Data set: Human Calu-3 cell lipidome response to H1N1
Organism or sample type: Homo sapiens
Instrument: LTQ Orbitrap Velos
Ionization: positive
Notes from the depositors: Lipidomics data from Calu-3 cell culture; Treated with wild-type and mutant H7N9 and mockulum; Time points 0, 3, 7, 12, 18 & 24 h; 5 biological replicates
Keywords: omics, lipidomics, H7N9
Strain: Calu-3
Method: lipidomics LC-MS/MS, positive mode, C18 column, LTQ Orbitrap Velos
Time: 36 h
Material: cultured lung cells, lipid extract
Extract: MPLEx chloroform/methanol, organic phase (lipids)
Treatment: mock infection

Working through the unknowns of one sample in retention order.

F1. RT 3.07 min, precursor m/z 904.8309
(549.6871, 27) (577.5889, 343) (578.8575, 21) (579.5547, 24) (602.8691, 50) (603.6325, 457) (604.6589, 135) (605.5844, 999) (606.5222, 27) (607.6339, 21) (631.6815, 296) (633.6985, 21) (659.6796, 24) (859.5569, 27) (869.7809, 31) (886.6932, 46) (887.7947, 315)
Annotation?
Best ion formula, uncertain: C57H110NO6+.
Peak assignments: 577.5889: C39H77O2+ | 605.5844: C40H77O3+

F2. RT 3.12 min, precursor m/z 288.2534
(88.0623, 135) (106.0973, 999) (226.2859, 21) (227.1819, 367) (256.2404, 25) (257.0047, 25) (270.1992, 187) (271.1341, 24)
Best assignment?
Best ion formula, uncertain: C16H34NO3+. Some main peaks are unassigned, so the spectrum may be mixed.

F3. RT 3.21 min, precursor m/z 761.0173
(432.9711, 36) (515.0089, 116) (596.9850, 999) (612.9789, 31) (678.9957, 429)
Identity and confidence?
Probably not a sample metabolite as such: salt cluster ion, C18H27O18Na10+. A better scan would help confirm this.

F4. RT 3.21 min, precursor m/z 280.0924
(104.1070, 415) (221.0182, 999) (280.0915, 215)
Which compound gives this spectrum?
Likely Glycero-3-phosphocholine, C[N+](C)(C)CCOP(=O)([O-])OCC(O)CO (C8H20NO6P, [M+Na]+).
Peak assignments: 104.1070: C5H14NO+ choline | 221.0182: C5H11NaO6P+ loss of C3H9N | 280.0915: C8H20NNaO6P+ (precursor)
Candidates for C8H20NO6P [M+Na]+, with the chance of each: Glycero-3-phosphocholine, C[N+](C)(C)CCOP(=O)([O-])OCC(O)CO: 0.78 | none of these: 0.22

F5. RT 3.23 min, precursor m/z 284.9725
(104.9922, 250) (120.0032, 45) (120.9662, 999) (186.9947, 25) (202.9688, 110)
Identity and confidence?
Likely inorganic or metal-containing ion.

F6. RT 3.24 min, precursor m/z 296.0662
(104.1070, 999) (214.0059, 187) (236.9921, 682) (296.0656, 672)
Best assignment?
Likely Glycero-3-phosphocholine, C[N+](C)(C)CCOP(=O)([O-])OCC(O)CO (C8H20NO6P, [M+K]+).
Peak assignments: 104.1070: C5H14NO+ choline | 236.9921: C5H11KO6P+ loss of C3H9N | 296.0656: C8H20KNO6P+ (precursor)
Candidates for C8H20NO6P [M+K]+, with the chance of each: Glycero-3-phosphocholine, C[N+](C)(C)CCOP(=O)([O-])OCC(O)CO: 0.75 | none of these: 0.25

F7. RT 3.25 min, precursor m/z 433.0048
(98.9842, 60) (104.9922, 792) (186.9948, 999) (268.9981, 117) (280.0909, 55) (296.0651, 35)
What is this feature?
Probably not a sample metabolite as such: salt cluster ion, C10H15O10Na6+.

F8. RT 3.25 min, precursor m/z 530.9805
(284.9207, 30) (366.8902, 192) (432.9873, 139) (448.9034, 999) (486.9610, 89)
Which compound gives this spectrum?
Likely inorganic or metal-containing ion.

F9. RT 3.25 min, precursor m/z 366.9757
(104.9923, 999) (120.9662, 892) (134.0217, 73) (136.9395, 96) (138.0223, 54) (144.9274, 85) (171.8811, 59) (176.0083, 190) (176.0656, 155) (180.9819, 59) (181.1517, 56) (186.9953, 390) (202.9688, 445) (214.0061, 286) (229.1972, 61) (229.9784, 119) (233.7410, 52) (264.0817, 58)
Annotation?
Probably not a sample metabolite as such: salt cluster ion, C6H12O10PNa4+.

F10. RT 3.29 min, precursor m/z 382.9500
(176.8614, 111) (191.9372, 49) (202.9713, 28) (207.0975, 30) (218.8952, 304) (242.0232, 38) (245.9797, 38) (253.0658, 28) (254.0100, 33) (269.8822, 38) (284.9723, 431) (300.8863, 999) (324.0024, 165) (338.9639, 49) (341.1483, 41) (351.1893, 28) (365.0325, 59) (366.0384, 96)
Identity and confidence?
Likely inorganic or metal-containing ion.

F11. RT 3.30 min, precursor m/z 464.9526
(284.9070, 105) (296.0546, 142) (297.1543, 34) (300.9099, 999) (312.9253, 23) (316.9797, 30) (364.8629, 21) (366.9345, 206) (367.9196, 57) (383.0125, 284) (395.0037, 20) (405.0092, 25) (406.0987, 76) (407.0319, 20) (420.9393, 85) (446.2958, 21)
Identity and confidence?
Likely inorganic or metal-containing ion. A better scan would help confirm this.

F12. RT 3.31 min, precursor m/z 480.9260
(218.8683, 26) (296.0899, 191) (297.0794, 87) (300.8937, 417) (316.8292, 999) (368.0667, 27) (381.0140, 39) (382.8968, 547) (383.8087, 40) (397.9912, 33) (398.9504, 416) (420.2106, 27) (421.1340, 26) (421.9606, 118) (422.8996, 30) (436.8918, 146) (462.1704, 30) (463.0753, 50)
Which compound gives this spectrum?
Likely inorganic or metal-containing ion.

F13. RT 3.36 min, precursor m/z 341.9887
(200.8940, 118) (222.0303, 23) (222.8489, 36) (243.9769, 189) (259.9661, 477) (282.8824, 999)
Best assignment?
Likely inorganic or metal-containing ion.

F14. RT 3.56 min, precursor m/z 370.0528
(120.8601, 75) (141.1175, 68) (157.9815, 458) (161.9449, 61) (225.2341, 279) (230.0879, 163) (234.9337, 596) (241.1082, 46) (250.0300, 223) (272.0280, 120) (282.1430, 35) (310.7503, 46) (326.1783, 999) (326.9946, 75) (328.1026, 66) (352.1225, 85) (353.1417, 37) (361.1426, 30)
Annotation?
Ion formula C10H14N5NaO7P+; adduct and structure open. A better scan would help confirm this.

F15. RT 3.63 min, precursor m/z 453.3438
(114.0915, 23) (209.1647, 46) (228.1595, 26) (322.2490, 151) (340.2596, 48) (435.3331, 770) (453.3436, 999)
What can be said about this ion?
Tentatively O=C1CCCCCNC(=O)CCCCCNC(=O)CCCCCNC(=O)CCCCCN1 (C24H44N4O4, [M+H]+).
Peak assignments: 209.1647: C12H21N2O+ | 322.2490: C18H32N3O2+ | 340.2596: C18H34N3O3+ | 435.3331: C24H43N4O3+ loss of H2O | 453.3436: C24H45N4O4+ (precursor)
Candidates for C24H44N4O4 [M+H]+, with the chance of each: O=C1CCCCCNC(=O)CCCCCNC(=O)CCCCCNC(=O)CCCCCN1: 0.51 | none of these: 0.49

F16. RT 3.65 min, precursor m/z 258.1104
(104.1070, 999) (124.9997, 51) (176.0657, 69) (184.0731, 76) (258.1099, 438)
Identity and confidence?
Low-mass fragments fit 104.1070 C5H14NO+. Commonly read as 104.1070 (choline), though other structures fit. Tentative formulas, best first: C8H21NO6P+, score 0.44; C10H21KNO4+, score 0.08. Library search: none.

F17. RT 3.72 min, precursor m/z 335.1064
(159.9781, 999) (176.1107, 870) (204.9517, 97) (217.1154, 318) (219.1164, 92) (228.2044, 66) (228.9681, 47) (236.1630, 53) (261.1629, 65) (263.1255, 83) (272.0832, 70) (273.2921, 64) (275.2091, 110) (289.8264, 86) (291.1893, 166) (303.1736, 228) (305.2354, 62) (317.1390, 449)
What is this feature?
Ion formula C16H19N2O4S+; adduct and structure open. A better scan would help confirm this.

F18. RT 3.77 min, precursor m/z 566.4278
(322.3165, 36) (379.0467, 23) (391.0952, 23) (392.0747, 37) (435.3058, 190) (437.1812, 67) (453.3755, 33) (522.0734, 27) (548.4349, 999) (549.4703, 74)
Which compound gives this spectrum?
Best ion formula, uncertain: C30H56N5O5+. A better scan would help confirm this. Some main peaks are unassigned, so the spectrum may be mixed.

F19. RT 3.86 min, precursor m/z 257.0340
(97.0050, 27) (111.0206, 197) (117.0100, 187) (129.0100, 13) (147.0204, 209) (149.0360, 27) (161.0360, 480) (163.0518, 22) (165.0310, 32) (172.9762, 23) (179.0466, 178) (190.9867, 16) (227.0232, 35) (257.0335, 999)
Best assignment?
C7H15O6P2+; most likely C7H14O6P2 as [M+H]+. No structure assigned.
Peak assignments: 97.0050: CH6O3P+ | 111.0206: C2H8O3P+ | 147.0204: C5H8O3P+ | 149.0360: C5H10O3P+ | 161.0360: C6H10O3P+ loss of CH5O3P | 163.0518: C6H12O3P+ loss of CH3O3P | 172.9762: C2H7O5P2+ loss of C5H8O | 227.0232: C6H13O5P2+ loss of CH2O | 257.0335: C7H15O6P2+ (precursor)
Candidates for C7H14O6P2 [M+H]+, with the chance of each: COP1OCC2(CO1)COP(OC)OC2: 0.10 | CP1(=O)OCC2(CO1)COP(C)(=O)OC2: 0.10 | COC1OP(OC)OCC12COPOC2: 0.05 | none of these: 0.75

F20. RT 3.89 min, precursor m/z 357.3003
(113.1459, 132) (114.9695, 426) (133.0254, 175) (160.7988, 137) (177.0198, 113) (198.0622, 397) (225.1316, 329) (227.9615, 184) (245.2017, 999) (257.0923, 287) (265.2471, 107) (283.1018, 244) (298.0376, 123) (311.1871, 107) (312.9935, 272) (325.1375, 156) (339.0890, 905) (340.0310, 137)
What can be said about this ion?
Best ion formula, uncertain: C21H41O4+. A better scan would help confirm this. Some main peaks are unassigned, so the spectrum may be mixed.

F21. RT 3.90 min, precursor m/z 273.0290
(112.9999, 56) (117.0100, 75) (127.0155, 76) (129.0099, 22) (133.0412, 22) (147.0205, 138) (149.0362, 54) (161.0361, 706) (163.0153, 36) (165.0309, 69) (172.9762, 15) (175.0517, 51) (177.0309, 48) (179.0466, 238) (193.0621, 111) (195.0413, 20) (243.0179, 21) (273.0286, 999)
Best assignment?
Likely metal adduct ion.

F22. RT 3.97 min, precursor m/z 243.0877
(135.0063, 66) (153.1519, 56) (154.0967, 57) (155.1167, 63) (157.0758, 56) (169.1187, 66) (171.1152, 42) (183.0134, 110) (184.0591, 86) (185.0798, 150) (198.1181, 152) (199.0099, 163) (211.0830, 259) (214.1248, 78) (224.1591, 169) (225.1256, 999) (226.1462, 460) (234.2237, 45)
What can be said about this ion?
Low-mass fragments fit 157.0758 C10H9N2+. No formula scored well. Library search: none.

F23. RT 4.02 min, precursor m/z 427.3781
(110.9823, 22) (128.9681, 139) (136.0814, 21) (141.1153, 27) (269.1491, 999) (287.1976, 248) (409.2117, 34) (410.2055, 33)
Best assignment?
Ion formula C26H51O4+; adduct and structure open. A better scan would help confirm this. Some main peaks are unassigned, so the spectrum may be mixed.

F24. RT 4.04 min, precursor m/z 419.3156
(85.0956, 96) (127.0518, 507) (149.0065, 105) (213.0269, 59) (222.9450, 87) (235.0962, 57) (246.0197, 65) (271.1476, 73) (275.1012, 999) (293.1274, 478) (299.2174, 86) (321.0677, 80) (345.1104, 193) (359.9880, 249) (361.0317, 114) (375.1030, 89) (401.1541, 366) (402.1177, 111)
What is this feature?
Best ion formula, uncertain: C26H43O4+. A better scan would help confirm this. Some main peaks are unassigned, so the spectrum may be mixed.

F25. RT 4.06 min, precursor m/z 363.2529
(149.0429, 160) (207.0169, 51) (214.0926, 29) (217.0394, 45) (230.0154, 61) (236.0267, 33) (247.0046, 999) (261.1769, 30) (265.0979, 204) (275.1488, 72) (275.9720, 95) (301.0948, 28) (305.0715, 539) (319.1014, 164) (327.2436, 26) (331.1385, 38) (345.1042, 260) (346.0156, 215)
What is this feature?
Best ion formula, uncertain: C22H35O4+. A better scan would help confirm this. Some main peaks are unassigned, so the spectrum may be mixed.
